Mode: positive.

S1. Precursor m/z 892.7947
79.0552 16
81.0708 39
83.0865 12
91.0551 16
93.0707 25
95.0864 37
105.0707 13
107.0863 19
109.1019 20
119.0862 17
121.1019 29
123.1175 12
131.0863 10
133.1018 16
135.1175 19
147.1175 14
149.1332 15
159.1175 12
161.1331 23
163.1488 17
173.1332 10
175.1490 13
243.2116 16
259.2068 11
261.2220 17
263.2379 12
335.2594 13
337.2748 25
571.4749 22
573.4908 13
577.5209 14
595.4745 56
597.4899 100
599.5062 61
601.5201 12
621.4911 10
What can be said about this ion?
Best ion formula, uncertain: C55H104NO7+. The selected precursor is its M+2 isotope peak. Estimated probability 0.69. The spectrum may be mixed. tR 15.5 min. CE 25.

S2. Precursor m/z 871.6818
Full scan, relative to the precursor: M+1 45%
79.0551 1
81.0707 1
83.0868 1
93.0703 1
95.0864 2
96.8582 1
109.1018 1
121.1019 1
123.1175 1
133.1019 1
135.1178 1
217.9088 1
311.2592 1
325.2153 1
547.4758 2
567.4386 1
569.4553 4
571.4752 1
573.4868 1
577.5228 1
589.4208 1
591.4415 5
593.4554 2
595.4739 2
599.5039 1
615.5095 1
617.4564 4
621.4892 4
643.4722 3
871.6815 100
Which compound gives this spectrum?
C55H92NaO6+; most likely C55H92O6 as [M+Na]+. No structure assigned. Class: Glycerolipids. Estimated probability 0.86. tR 15.6 min. CE 25.
Annotated peaks: m/z 79.0551 C6H7+ | m/z 81.0707 C6H9+ | m/z 83.0868 C6H11+ | m/z 93.0703 C7H9+ | m/z 95.0864 C7H11+ | m/z 109.1018 C8H13+ | m/z 121.1019 C9H13+ | m/z 123.1175 C9H15+ | m/z 133.1019 C10H13+ | m/z 135.1178 C10H15+ | m/z 325.2153 C20H30NaO2+ | m/z 591.4415 C37H60NaO4+ | m/z 595.4739 C37H64NaO4+ | m/z 599.5039 C37H68NaO4+ | m/z 617.4564 C39H62NaO4+ | m/z 621.4892 C39H66NaO4+ | m/z 643.4722 C41H64NaO4+ | m/z 871.6815 precursor

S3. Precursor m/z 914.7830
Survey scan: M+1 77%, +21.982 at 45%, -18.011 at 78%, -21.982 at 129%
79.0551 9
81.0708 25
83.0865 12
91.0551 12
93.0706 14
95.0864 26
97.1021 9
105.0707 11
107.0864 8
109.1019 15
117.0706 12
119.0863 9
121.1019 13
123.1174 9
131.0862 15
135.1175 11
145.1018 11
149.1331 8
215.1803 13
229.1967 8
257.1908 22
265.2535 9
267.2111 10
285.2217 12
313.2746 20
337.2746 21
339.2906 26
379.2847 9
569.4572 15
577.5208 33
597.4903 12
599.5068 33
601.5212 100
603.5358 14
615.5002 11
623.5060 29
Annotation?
C57H104NO7+; most likely C57H100O7 as [M+NH4]+. No structure assigned. Class: Glycerolipids. Estimated probability 0.91. tR 15.6 min. CE 25.
Annotated peaks: m/z 79.0551 C6H7+ | m/z 81.0708 C6H9+ | m/z 83.0865 C6H11+ | m/z 91.0551 C7H7+ | m/z 93.0706 C7H9+ | m/z 95.0864 C7H11+ | m/z 97.1021 C7H13+ | m/z 105.0707 C8H9+ | m/z 107.0864 C8H11+ | m/z 109.1019 C8H13+ | m/z 117.0706 C9H9+ | m/z 119.0863 C9H11+ | m/z 121.1019 C9H13+ | m/z 123.1174 C9H15+ | m/z 131.0862 C10H11+ | m/z 135.1175 C10H15+ | m/z 145.1018 C11H13+ | m/z 149.1331 C11H17+ | m/z 215.1803 C16H23+ | m/z 229.1967 C17H25+ | m/z 339.2906 C21H39O3+ | m/z 597.4903 C39H65O4+ | m/z 599.5068 C39H67O4+ | m/z 601.5212 C39H69O4+

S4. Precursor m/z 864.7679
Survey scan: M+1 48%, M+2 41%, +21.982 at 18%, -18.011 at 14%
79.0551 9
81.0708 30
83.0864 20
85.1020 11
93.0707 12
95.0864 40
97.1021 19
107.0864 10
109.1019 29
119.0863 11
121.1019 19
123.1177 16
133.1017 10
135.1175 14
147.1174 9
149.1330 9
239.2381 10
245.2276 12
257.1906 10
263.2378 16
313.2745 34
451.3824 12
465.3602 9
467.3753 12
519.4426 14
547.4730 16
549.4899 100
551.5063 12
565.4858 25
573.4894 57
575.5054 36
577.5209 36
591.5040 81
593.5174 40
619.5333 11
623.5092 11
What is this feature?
Best ion formula, uncertain: C53H102NO7+. tR 15.6 min. CE 25.
Annotated peaks: m/z 79.0551 C6H7+ | m/z 81.0708 C6H9+ | m/z 83.0864 C6H11+ | m/z 85.1020 C6H13+ | m/z 93.0707 C7H9+ | m/z 95.0864 C7H11+ | m/z 97.1021 C7H13+ | m/z 107.0864 C8H11+ | m/z 109.1019 C8H13+ | m/z 119.0863 C9H11+ | m/z 121.1019 C9H13+ | m/z 123.1177 C9H15+ | m/z 133.1017 C10H13+ | m/z 135.1175 C10H15+ | m/z 147.1174 C11H15+ | m/z 149.1330 C11H17+ | m/z 239.2381 C16H31O+ | m/z 245.2276 C18H29+ | m/z 451.3824 C28H51O4+ | m/z 465.3602 C28H49O5+ | m/z 467.3753 C28H51O5+ | m/z 549.4899 C35H65O4+ | m/z 551.5063 C35H67O4+ | m/z 565.4858 C35H65O5+ | m/z 575.5054 C37H67O4+ | m/z 591.5040 C37H67O5+ | m/z 593.5174 C37H69O5+ | m/z 619.5333 C39H71O5+

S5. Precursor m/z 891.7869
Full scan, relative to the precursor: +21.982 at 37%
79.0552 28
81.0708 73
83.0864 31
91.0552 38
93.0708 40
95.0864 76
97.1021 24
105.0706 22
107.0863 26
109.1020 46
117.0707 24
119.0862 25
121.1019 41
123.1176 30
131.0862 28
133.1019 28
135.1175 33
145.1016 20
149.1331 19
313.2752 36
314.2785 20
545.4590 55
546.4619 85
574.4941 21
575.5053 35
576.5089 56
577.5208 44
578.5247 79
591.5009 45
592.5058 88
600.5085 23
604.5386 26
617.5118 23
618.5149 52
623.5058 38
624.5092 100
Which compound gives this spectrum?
The ion is C55H104NO7+. Class: Glycerolipids. The selected precursor is its M+1 isotope peak. Estimated probability 0.94. tR 15.6 min. CE 25.

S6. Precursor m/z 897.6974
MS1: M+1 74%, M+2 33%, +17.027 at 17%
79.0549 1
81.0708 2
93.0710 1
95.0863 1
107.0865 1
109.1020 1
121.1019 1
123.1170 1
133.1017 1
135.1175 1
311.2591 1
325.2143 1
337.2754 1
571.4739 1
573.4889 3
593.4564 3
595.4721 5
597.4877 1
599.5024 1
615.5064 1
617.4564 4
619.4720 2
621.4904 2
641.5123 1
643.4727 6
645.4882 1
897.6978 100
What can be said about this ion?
Best ion formula, uncertain: C57H94NaO6+. tR 15.6 min. CE 25.
Annotated peaks: m/z 79.0549 C6H7+ | m/z 81.0708 C6H9+ | m/z 93.0710 C7H9+ | m/z 95.0863 C7H11+ | m/z 107.0865 C8H11+ | m/z 109.1020 C8H13+ | m/z 121.1019 C9H13+ | m/z 123.1170 C9H15+ | m/z 133.1017 C10H13+ | m/z 135.1175 C10H15+ | m/z 311.2591 C17H36NaO3+ | m/z 571.4739 C35H64NaO4+ | m/z 573.4889 C35H66NaO4+ | m/z 593.4564 C37H62NaO4+ | m/z 595.4721 C37H64NaO4+ | m/z 597.4877 C37H66NaO4+ | m/z 617.4564 C39H62NaO4+ | m/z 619.4720 C39H64NaO4+ | m/z 643.4727 C41H64NaO4+ | m/z 645.4882 C41H66NaO4+ | m/z 897.6978 precursor

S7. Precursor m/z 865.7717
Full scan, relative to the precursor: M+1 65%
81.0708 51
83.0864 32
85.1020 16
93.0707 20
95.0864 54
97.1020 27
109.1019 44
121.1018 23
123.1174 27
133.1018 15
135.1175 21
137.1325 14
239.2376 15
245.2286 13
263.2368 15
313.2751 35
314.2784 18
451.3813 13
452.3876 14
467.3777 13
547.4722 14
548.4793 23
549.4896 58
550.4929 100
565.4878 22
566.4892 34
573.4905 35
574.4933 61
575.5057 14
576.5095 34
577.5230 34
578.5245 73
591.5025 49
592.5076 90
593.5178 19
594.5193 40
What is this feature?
The ion is C53H102NO7+. The selected precursor is its M+1 isotope peak. tR 15.6 min. CE 25.

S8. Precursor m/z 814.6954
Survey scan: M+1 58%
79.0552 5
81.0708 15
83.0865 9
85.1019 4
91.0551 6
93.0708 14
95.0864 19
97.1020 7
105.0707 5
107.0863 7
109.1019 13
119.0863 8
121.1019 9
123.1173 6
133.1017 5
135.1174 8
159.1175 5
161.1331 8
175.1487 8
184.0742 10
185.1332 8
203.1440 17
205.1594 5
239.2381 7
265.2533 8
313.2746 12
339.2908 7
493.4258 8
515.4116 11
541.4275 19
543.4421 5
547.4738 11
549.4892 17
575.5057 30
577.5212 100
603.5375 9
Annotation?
C51H92NO6+; most likely C51H88O6 as [M+NH4]+. No structure assigned. Estimated probability 0.86. tR 15.6 min. CE 25.
Annotated peaks: m/z 79.0552 C6H7+ | m/z 81.0708 C6H9+ | m/z 83.0865 C6H11+ | m/z 85.1019 C6H13+ | m/z 91.0551 C7H7+ | m/z 93.0708 C7H9+ | m/z 95.0864 C7H11+ | m/z 97.1020 C7H13+ | m/z 105.0707 C8H9+ | m/z 107.0863 C8H11+ | m/z 109.1019 C8H13+ | m/z 119.0863 C9H11+ | m/z 121.1019 C9H13+ | m/z 123.1173 C9H15+ | m/z 133.1017 C10H13+ | m/z 135.1174 C10H15+ | m/z 159.1175 C12H15+ | m/z 161.1331 C12H17+ | m/z 175.1487 C13H19+ | m/z 185.1332 C14H17+ | m/z 203.1440 C14H19O+ | m/z 205.1594 C14H21O+ | m/z 239.2381 C16H31O+ | m/z 339.2908 C21H39O3+ | m/z 515.4116 C33H55O4+ | m/z 541.4275 C35H57O4+ | m/z 575.5057 C37H67O4+ | m/z 577.5212 C37H69O4+ | m/z 603.5375 C39H71O4+

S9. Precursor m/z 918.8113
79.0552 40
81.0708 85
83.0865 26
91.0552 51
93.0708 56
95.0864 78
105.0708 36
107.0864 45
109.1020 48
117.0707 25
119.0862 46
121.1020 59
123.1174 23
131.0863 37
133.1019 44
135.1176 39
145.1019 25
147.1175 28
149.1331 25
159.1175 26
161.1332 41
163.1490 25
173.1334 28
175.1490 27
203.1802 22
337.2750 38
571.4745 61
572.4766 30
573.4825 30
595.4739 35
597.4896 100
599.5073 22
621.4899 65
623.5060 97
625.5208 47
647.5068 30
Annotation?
The ion is C57H108NO7+. This scan alone may not settle the call. Estimated probability 0.93. The spectrum may be mixed. tR 15.6 min. CE 25.
Annotated peaks: m/z 79.0552 C6H7+ | m/z 81.0708 C6H9+ | m/z 83.0865 C6H11+ | m/z 91.0552 C7H7+ | m/z 93.0708 C7H9+ | m/z 95.0864 C7H11+ | m/z 105.0708 C8H9+ | m/z 107.0864 C8H11+ | m/z 109.1020 C8H13+ | m/z 117.0707 C9H9+ | m/z 119.0862 C9H11+ | m/z 121.1020 C9H13+ | m/z 123.1174 C9H15+ | m/z 131.0863 C10H11+ | m/z 133.1019 C10H13+ | m/z 135.1176 C10H15+ | m/z 145.1019 C11H13+ | m/z 147.1175 C11H15+ | m/z 149.1331 C11H17+ | m/z 159.1175 C12H15+ | m/z 161.1332 C12H17+ | m/z 163.1490 C12H19+ | m/z 173.1334 C13H17+ | m/z 175.1490 C13H19+ | m/z 203.1802 C15H23+ | m/z 337.2750 C21H37O3+

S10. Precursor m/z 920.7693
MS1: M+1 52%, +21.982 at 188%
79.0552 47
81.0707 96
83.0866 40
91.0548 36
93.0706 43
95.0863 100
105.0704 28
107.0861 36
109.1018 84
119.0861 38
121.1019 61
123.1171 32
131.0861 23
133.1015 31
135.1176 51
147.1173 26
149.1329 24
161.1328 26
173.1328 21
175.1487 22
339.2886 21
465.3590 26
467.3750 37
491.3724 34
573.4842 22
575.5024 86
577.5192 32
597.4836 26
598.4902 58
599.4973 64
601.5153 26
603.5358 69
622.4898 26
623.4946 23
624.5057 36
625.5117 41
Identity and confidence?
The ion is C59H102NO6+. Class: Glycerolipids. This scan alone may not settle the call. Estimated probability 0.98. tR 15.6 min. CE 25.
Annotated peaks: m/z 79.0552 C6H7+ | m/z 81.0707 C6H9+ | m/z 83.0866 C6H11+ | m/z 91.0548 C7H7+ | m/z 93.0706 C7H9+ | m/z 95.0863 C7H11+ | m/z 105.0704 C8H9+ | m/z 107.0861 C8H11+ | m/z 109.1018 C8H13+ | m/z 119.0861 C9H11+ | m/z 121.1019 C9H13+ | m/z 123.1171 C9H15+ | m/z 131.0861 C10H11+ | m/z 133.1015 C10H13+ | m/z 135.1176 C10H15+ | m/z 147.1173 C11H15+ | m/z 149.1329 C11H17+ | m/z 161.1328 C12H17+ | m/z 175.1487 C13H19+ | m/z 467.3750 C28H51O5+ | m/z 491.3724 C37H47+ | m/z 598.4902 C38H64NO4+ | m/z 599.4973 C38H65NO4+• | m/z 622.4898 C40H64NO4+ | m/z 623.4946 C40H65NO4+• | m/z 624.5057 C40H66NO4+ | m/z 625.5117 C40H67NO4+•

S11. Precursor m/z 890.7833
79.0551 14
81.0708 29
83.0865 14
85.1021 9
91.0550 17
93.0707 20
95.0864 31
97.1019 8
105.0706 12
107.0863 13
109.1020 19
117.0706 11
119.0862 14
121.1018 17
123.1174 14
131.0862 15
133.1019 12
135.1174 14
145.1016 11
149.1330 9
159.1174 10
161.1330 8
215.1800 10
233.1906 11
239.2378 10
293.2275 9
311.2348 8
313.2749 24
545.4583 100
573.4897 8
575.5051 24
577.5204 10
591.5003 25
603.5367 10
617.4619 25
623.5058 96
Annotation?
The ion is C55H104NO7+. Class: Glycerolipids. This scan alone may not settle the call. Estimated probability 0.94. The spectrum may be mixed. tR 15.6 min. CE 25.
Annotated peaks: m/z 79.0551 C6H7+ | m/z 81.0708 C6H9+ | m/z 83.0865 C6H11+ | m/z 85.1021 C6H13+ | m/z 91.0550 C7H7+ | m/z 93.0707 C7H9+ | m/z 95.0864 C7H11+ | m/z 97.1019 C7H13+ | m/z 105.0706 C8H9+ | m/z 107.0863 C8H11+ | m/z 109.1020 C8H13+ | m/z 117.0706 C9H9+ | m/z 119.0862 C9H11+ | m/z 121.1018 C9H13+ | m/z 123.1174 C9H15+ | m/z 131.0862 C10H11+ | m/z 133.1019 C10H13+ | m/z 135.1174 C10H15+ | m/z 145.1016 C11H13+ | m/z 149.1330 C11H17+ | m/z 159.1174 C12H15+ | m/z 161.1330 C12H17+ | m/z 239.2378 C16H31O+ | m/z 293.2275 C22H29+ | m/z 313.2749 C19H37O3+

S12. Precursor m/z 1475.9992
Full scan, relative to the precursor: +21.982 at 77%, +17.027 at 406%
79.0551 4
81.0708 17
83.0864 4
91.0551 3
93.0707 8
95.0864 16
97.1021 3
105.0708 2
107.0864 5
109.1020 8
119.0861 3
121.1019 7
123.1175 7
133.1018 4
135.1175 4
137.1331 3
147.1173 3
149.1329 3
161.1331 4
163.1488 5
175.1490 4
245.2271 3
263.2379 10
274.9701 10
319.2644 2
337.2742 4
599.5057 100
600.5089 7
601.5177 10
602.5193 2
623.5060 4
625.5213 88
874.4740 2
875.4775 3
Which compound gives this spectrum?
Best ion formula, uncertain: C83H145O17P2+. Some main peaks are unassigned, so the spectrum may be mixed. tR 15.6 min. CE 25.

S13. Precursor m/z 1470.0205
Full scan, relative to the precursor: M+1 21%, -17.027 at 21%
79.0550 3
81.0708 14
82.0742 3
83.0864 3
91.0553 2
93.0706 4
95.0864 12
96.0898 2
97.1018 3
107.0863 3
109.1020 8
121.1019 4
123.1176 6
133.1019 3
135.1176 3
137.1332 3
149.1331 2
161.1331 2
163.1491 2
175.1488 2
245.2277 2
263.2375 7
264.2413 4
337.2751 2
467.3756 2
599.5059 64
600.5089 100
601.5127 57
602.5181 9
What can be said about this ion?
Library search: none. Formula: undetermined. By mass alone: 123.1176 C9H15+, 109.1020 C8H13+, 95.0864 C7H11+, 81.0708 C6H9+. tR 15.6 min. CE 25.

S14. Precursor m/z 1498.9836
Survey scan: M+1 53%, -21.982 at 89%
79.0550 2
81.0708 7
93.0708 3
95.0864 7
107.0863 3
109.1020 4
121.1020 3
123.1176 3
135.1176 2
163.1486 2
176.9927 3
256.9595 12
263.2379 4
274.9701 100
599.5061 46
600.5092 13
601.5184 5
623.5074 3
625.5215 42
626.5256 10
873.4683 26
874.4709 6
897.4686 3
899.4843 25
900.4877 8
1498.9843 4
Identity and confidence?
Best ion formula, uncertain: C83H144NaO17P2+. The selected precursor is its M+1 isotope peak. tR 15.6 min. CE 25.

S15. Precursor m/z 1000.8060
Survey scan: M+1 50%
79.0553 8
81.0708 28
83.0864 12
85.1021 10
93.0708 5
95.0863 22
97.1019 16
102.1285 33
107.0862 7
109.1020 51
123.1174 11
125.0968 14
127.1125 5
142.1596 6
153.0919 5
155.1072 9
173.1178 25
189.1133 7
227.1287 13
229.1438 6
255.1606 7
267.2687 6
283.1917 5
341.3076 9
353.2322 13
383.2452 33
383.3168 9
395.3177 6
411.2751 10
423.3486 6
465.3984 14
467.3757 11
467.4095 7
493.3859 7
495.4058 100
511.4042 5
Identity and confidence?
Best ion formula, uncertain: C59H112NNaO7P+. Another ion of the same compound would help confirm this. Estimated probability 0.55. tR 15.6 min. CE 25.
Annotated peaks: m/z 79.0553 C6H7+ | m/z 81.0708 C6H9+ | m/z 83.0864 C6H11+ | m/z 85.1021 C6H13+ | m/z 93.0708 C7H9+ | m/z 95.0863 C7H11+ | m/z 97.1019 C7H13+ | m/z 102.1285 C6H16N+ | m/z 107.0862 C8H11+ | m/z 109.1020 C8H13+ | m/z 123.1174 C9H15+ | m/z 125.0968 C8H13O+ | m/z 127.1125 C8H15O+ | m/z 142.1596 C9H20N+ | m/z 153.0919 C9H13O2+ | m/z 155.1072 C9H15O2+ | m/z 173.1178 C9H17O3+ | m/z 189.1133 C9H17O4+ | m/z 227.1287 C12H19O4+ | m/z 229.1438 C10H22NaO4+ | m/z 255.1606 C14H23O4+ | m/z 283.1917 C16H27O4+ | m/z 341.3076 C21H41O3+ | m/z 383.3168 C21H44NaO4+ | m/z 465.3984 C29H53O4+ | m/z 467.4095 C27H56NaO4+

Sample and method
Instrument: Thermo Q Exactive Plus Orbitrap
Sample: run type: pooled QC; method: positive mode, reversed phase C18; material: Liver; chromatography: Reversed phase; ACQUITY UPLC CSH C18 (100 x 2.1mm,1.7um)
Data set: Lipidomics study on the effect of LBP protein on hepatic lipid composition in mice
